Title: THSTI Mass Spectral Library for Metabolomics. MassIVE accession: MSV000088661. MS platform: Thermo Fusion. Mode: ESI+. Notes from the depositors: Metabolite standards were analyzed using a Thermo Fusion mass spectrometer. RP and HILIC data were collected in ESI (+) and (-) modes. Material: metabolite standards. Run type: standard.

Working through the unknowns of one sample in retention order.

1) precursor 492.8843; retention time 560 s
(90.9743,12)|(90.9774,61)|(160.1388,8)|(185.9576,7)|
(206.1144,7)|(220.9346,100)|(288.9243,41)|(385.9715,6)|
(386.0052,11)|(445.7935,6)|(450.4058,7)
Likely inorganic or metal-containing ion.

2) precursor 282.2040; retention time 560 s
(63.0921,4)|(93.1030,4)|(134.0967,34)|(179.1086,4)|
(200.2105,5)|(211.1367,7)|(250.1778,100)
Mass differences fit CH4O to 250.1778.

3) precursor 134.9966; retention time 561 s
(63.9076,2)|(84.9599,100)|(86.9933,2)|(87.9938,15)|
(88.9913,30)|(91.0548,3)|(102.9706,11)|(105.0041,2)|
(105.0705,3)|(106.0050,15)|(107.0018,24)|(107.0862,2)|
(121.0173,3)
Probably not a sample metabolite as such: calcium adduct ion, CaC2H7O4+.

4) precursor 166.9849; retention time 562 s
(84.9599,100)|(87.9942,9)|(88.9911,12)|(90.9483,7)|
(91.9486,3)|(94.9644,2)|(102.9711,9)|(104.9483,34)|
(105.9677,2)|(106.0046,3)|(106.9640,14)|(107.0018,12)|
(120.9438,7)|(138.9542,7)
Likely inorganic or metal-containing ion.

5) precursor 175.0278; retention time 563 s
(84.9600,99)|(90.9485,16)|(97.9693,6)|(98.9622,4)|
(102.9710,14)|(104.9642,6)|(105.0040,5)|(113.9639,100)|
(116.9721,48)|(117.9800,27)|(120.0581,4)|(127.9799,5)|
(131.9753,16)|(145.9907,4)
Likely inorganic or metal-containing ion.

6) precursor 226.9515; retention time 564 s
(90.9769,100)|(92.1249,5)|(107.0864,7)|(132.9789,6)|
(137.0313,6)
Likely inorganic or metal-containing ion.

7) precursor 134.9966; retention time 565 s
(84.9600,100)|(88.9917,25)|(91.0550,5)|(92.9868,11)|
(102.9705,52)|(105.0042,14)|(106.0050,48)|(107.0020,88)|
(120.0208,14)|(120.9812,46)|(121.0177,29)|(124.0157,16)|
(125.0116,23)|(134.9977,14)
Probably not a sample metabolite as such: calcium adduct ion, CaC2H7O4+.

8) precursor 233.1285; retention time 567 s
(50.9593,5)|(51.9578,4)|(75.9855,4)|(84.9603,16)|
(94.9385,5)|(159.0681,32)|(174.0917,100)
Likely formula C13H16N2O2 ([M+H]+, ion C13H17N2O2+). Class: Indoles and derivatives.
Assigned peaks: 159.0681: C10H9NO+• | 174.0917: C11H12NO+ (loss of C2H5NO)
Candidates for C13H16N2O2 [M+H]+, with the chance of each: Melatonin, COc1ccc2[nH]cc(CCNC(C)=O)c2c1 0.15 | other 0.85

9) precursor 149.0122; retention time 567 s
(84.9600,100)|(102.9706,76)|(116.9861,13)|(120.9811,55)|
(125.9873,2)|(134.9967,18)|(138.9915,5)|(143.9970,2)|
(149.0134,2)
Likely inorganic or metal-containing ion.

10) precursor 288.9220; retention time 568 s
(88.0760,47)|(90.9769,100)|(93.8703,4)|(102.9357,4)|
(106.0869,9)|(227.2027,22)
Likely inorganic or metal-containing ion.

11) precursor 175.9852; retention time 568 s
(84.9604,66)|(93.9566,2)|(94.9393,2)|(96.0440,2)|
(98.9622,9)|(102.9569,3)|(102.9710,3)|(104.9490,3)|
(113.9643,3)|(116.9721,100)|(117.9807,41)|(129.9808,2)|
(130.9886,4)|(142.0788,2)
Likely inorganic or metal-containing ion.

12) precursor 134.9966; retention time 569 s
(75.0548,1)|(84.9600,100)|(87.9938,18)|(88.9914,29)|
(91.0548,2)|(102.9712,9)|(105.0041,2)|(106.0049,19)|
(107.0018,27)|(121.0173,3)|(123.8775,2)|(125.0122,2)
Probably not a sample metabolite as such: calcium adduct ion, CaC2H7O4+.

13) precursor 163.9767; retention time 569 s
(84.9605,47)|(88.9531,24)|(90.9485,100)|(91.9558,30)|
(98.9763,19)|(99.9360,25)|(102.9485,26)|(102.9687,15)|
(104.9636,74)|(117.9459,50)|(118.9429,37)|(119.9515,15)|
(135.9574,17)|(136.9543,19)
Likely inorganic or metal-containing ion.

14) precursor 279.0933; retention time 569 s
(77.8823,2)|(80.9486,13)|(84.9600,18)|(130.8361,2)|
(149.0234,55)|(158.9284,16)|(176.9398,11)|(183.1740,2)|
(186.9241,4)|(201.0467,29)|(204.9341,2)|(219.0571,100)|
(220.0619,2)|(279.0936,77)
Composition C18H16OP+; not identified further. Much of the strong signal is not assigned to this ion.

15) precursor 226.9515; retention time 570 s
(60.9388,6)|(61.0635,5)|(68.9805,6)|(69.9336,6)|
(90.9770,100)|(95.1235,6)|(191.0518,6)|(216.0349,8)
Likely inorganic or metal-containing ion.
